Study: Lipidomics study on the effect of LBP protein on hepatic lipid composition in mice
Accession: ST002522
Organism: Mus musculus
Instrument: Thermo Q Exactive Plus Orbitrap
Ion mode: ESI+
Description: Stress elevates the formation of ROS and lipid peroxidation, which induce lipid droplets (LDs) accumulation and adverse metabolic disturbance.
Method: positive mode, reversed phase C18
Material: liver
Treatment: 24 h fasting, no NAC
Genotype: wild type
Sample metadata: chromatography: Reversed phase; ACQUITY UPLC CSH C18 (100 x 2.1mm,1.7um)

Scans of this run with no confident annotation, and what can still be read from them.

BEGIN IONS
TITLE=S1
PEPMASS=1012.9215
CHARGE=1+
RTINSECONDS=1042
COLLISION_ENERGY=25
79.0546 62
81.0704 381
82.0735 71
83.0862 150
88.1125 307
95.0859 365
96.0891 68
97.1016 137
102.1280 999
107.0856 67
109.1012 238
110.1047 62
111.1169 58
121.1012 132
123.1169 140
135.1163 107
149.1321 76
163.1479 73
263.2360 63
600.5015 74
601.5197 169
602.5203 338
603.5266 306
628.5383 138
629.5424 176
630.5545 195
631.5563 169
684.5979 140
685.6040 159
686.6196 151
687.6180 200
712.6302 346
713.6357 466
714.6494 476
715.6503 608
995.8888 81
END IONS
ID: Ion formula probably C65H122NO6+.
Peak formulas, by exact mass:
m/z 79.0546 C6H7+
m/z 81.0704 C6H9+
m/z 83.0862 C6H11+
m/z 95.0859 C7H11+
m/z 97.1016 C7H13+
m/z 107.0856 C8H11+
m/z 109.1012 C8H13+
m/z 111.1169 C8H15+
m/z 121.1012 C9H13+
m/z 123.1169 C9H15+
m/z 135.1163 C10H15+
m/z 149.1321 C11H17+
m/z 163.1479 C12H19+
m/z 600.5015 C38H66NO4+
m/z 601.5197 C39H69O4+
m/z 631.5563 C40H73NO4+•
m/z 685.6040 C44H79NO4+•
m/z 686.6196 C45H82O4+•
m/z 687.6180 C44H81NO4+•
m/z 713.6357 C46H83NO4+•
m/z 715.6503 C46H85NO4+•

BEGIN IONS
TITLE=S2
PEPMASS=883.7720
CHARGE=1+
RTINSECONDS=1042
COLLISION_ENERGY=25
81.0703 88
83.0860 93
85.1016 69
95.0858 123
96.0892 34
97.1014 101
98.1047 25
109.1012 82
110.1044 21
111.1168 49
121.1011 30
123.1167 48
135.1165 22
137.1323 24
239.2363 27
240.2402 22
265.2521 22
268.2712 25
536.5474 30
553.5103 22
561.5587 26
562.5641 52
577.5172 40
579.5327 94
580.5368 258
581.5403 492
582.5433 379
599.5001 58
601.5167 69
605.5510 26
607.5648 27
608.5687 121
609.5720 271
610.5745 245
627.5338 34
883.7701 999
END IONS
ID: Ion formula probably C55H104NaO6+.

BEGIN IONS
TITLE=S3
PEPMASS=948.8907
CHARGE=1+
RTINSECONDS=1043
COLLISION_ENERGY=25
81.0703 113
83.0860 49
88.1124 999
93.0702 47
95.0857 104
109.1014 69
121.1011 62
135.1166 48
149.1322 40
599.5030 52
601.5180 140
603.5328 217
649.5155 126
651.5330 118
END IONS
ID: Ion formula probably C60H118NO6+. This scan alone may not settle the call.
Peak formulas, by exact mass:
m/z 81.0703 C6H9+
m/z 83.0860 C6H11+
m/z 93.0702 C7H9+
m/z 95.0857 C7H11+
m/z 109.1014 C8H13+
m/z 121.1011 C9H13+
m/z 135.1166 C10H15+
m/z 149.1322 C11H17+

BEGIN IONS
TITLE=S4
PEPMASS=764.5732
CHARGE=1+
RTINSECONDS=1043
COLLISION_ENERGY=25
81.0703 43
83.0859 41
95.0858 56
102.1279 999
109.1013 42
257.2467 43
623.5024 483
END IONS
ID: By mass alone: 102.1279 C6H16N+, 95.0858 C7H11+. No confident formula. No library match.

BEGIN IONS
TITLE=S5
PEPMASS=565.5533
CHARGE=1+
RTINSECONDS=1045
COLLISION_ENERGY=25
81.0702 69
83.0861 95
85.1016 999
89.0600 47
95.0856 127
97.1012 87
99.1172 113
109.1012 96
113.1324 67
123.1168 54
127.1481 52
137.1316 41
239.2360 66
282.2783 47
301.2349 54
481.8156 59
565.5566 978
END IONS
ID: Formula candidates: C37H73O3+ (77% of fragment height). Top candidate: [M+H]+ of C37H72O3. If C37H73O3+: peaks explained: 127.1481 C9H19+, 123.1168 C9H15+, 113.1324 C8H17+, 109.1012 C8H13+, 99.1172 C7H15+, 97.1012 C7H13+, 95.0856 C7H11+, 85.1016 C6H13+, 83.0861 C6H11+, 81.0702 C6H9+. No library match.

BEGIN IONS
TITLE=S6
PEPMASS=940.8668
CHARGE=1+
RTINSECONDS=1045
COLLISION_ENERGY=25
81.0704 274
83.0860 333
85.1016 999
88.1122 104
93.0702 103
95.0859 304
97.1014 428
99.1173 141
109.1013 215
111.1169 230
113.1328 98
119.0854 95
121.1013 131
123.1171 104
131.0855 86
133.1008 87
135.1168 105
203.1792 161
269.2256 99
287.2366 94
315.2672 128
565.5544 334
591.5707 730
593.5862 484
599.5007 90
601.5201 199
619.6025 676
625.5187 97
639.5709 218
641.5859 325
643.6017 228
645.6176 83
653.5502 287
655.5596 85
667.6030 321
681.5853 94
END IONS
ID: Ion formula probably C61H114NO5+.
Peak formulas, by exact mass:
m/z 81.0704 C6H9+
m/z 83.0860 C6H11+
m/z 85.1016 C6H13+
m/z 93.0702 C7H9+
m/z 95.0859 C7H11+
m/z 97.1014 C7H13+
m/z 99.1173 C7H15+
m/z 109.1013 C8H13+
m/z 111.1169 C8H15+
m/z 113.1328 C8H17+
m/z 119.0854 C9H11+
m/z 121.1013 C9H13+
m/z 123.1171 C9H15+
m/z 131.0855 C10H11+
m/z 133.1008 C10H13+
m/z 135.1168 C10H15+
m/z 203.1792 C15H23+
m/z 269.2256 C20H29+
m/z 287.2366 C20H31O+
m/z 565.5544 C37H73O3+
m/z 591.5707 C39H75O3+
m/z 593.5862 C39H77O3+
m/z 601.5201 C39H69O4+
m/z 619.6025 C41H79O3+
m/z 639.5709 C43H75O3+
m/z 641.5859 C43H77O3+
m/z 643.6017 C43H79O3+
m/z 645.6176 C43H81O3+
m/z 667.6030 C45H79O3+

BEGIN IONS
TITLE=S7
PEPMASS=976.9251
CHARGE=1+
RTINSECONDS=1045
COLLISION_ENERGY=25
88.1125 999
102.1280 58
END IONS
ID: Ion formula probably C62H122NO6+. This scan alone may not settle the call.

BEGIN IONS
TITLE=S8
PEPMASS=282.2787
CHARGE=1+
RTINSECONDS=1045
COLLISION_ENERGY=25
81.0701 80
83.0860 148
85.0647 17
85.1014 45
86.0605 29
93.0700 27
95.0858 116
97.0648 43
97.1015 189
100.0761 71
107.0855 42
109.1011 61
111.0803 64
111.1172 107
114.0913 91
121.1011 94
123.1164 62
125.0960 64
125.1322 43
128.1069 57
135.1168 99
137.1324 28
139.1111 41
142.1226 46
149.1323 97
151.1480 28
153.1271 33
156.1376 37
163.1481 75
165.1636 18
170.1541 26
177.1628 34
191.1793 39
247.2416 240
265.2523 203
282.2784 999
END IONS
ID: Tentatively the lipid FA 18:1 amide (C18H35NO, [M+H]+).
Peak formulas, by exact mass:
m/z 81.0701 C6H9+
m/z 83.0860 C6H11+
m/z 85.0647 C5H9O+
m/z 85.1014 C6H13+
m/z 86.0605 C4H8NO+
m/z 93.0700 C7H9+
m/z 95.0858 C7H11+
m/z 97.0648 C6H9O+
m/z 97.1015 C7H13+
m/z 100.0761 C5H10NO+
m/z 107.0855 C8H11+
m/z 109.1011 C8H13+
m/z 111.0803 C7H11O+
m/z 111.1172 C8H15+
m/z 114.0913 C6H12NO+
m/z 121.1011 C9H13+
m/z 123.1164 C9H15+
m/z 125.0960 C8H13O+
m/z 125.1322 C9H17+
m/z 128.1069 C7H14NO+
m/z 135.1168 C10H15+
m/z 137.1324 C10H17+
m/z 139.1111 C9H15O+
m/z 142.1226 C8H16NO+
m/z 149.1323 C11H17+
m/z 151.1480 C11H19+
m/z 153.1271 C10H17O+
m/z 156.1376 C9H18NO+
m/z 165.1636 C12H21+
m/z 170.1541 C10H20NO+
m/z 247.2416 C18H31+
m/z 265.2523 C18H33O+
m/z 282.2784 precursor

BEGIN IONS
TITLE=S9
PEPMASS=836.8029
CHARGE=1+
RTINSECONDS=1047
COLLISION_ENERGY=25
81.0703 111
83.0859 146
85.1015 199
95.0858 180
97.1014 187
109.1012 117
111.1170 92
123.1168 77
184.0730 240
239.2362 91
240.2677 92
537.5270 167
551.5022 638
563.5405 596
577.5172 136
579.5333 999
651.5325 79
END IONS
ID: Ion formula probably C53H106NO5+.
Peak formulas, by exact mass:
m/z 81.0703 C6H9+
m/z 83.0859 C6H11+
m/z 85.1015 C6H13+
m/z 95.0858 C7H11+
m/z 97.1014 C7H13+
m/z 109.1012 C8H13+
m/z 111.1170 C8H15+
m/z 123.1168 C9H15+
m/z 184.0730 C9H12O4+•
m/z 537.5270 C35H69O3+
m/z 551.5022 C35H67O4+
m/z 563.5405 C37H71O3+
m/z 579.5333 C37H71O4+

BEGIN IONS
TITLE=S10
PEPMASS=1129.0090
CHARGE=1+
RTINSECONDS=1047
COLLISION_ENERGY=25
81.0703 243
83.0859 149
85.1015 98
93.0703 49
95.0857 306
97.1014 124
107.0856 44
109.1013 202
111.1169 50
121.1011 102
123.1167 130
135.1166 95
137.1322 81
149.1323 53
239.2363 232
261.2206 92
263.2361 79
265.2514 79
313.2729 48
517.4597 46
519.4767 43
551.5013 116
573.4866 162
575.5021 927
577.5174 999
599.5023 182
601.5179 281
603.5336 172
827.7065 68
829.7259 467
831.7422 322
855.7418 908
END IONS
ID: By mass alone: 149.1323 C11H17+, 137.1322 C10H17+, 135.1166 C10H15+, 123.1167 C9H15+, 121.1011 C9H13+, 109.1013 C8H13+, 97.1014 C7H13+, 95.0857 C7H11+, 85.1015 C6H13+, 83.0859 C6H11+, 81.0703 C6H9+. No confident formula. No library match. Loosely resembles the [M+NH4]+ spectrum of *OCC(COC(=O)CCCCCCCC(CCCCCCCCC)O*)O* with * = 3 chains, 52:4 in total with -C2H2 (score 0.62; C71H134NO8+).

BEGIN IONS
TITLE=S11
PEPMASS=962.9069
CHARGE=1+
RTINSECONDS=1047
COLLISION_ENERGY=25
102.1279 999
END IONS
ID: Ion formula probably C61H120NO6+.

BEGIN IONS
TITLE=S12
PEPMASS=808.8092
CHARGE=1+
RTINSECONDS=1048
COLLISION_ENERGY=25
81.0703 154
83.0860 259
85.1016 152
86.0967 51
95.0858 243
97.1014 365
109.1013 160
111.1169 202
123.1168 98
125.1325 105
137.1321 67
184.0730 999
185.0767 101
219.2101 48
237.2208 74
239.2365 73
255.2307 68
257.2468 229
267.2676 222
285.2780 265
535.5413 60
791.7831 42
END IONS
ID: By mass alone: 137.1321 C10H17+, 125.1325 C9H17+, 123.1168 C9H15+, 111.1169 C8H15+, 109.1013 C8H13+, 97.1014 C7H13+, 95.0858 C7H11+, 86.0967 C5H12N+, 85.1016 C6H13+, 83.0860 C6H11+, 81.0703 C6H9+. No confident formula. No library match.

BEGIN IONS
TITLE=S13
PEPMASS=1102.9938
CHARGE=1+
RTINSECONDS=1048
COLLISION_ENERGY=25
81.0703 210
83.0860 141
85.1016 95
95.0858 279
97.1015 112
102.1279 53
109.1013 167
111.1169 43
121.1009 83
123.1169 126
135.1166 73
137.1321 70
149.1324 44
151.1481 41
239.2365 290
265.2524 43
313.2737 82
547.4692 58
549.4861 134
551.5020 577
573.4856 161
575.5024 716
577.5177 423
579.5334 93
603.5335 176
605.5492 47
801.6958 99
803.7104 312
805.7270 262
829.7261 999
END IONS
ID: Ion formula probably C69H132NO8+.
Peak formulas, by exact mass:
m/z 81.0703 C6H9+
m/z 83.0860 C6H11+
m/z 85.1016 C6H13+
m/z 95.0858 C7H11+
m/z 97.1015 C7H13+
m/z 109.1013 C8H13+
m/z 111.1169 C8H15+
m/z 121.1009 C9H13+
m/z 123.1169 C9H15+
m/z 135.1166 C10H15+
m/z 137.1321 C10H17+
m/z 149.1324 C11H17+
m/z 151.1481 C11H19+
m/z 239.2365 C16H31O+
m/z 265.2524 C18H33O+
m/z 313.2737 C19H37O3+
m/z 801.6958 C51H93O6+
m/z 803.7104 C51H95O6+
m/z 805.7270 C51H97O6+
m/z 829.7261 C53H97O6+

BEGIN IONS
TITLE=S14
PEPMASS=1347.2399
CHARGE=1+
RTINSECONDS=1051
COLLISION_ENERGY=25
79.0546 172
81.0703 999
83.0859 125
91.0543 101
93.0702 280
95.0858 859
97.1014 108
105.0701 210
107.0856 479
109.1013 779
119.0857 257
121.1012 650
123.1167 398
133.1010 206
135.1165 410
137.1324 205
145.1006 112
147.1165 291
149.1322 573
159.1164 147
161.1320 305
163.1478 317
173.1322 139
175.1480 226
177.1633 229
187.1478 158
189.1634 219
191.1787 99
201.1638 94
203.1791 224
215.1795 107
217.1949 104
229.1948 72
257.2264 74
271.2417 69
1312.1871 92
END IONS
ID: By mass alone: 173.1322 C13H17+, 163.1478 C12H19+, 161.1320 C12H17+, 159.1164 C12H15+, 149.1322 C11H17+, 147.1165 C11H15+, 137.1324 C10H17+, 135.1165 C10H15+, 133.1010 C10H13+, 123.1167 C9H15+, 121.1012 C9H13+, 119.0857 C9H11+, 109.1013 C8H13+, 107.0856 C8H11+, 105.0701 C8H9+, 97.1014 C7H13+, 95.0858 C7H11+, 93.0702 C7H9+, 91.0543 C7H7+, 83.0859 C6H11+, 81.0703 C6H9+, 79.0546 C6H7+. No confident formula. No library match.

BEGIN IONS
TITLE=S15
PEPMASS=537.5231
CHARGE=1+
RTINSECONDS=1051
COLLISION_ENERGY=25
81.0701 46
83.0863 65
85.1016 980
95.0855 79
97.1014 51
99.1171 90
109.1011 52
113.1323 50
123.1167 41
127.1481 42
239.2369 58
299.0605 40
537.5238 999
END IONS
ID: Formula candidates: C35H69O3+ (85% of fragment height). Top candidate: [M+H]+ of C35H68O3. If C35H69O3+: assigned ions: 239.2369 C16H31O+, 127.1481 C9H19+, 123.1167 C9H15+, 113.1323 C8H17+, 109.1011 C8H13+, 99.1171 C7H15+, 97.1014 C7H13+, 95.0855 C7H11+, 85.1016 C6H13+, 83.0863 C6H11+, 81.0701 C6H9+. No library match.

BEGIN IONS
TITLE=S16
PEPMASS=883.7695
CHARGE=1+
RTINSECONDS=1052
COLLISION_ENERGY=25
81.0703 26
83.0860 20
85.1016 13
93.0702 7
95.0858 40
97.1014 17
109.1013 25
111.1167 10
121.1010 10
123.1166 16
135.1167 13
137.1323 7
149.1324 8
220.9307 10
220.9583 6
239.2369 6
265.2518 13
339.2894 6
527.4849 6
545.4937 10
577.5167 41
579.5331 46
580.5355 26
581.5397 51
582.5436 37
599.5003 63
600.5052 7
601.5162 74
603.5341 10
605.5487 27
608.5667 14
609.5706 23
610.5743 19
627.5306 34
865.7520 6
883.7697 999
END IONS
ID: C55H104NaO6+; most likely C55H104O6 as [M+Na]+. No structure assigned. Class: Glycerolipids.
Peak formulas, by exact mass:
m/z 81.0703 C6H9+
m/z 83.0860 C6H11+
m/z 85.1016 C6H13+
m/z 93.0702 C7H9+
m/z 95.0858 C7H11+
m/z 97.1014 C7H13+
m/z 109.1013 C8H13+
m/z 111.1167 C8H15+
m/z 121.1010 C9H13+
m/z 123.1166 C9H15+
m/z 135.1167 C10H15+
m/z 137.1323 C10H17+
m/z 149.1324 C11H17+
m/z 239.2369 C16H31O+
m/z 265.2518 C16H34NaO+
m/z 339.2894 C21H39O3+
m/z 527.4849 C36H63O2+
m/z 577.5167 C35H70NaO4+
m/z 599.5003 C37H68NaO4+
m/z 601.5162 C37H70NaO4+
m/z 627.5306 C39H72NaO4+
m/z 883.7697 precursor
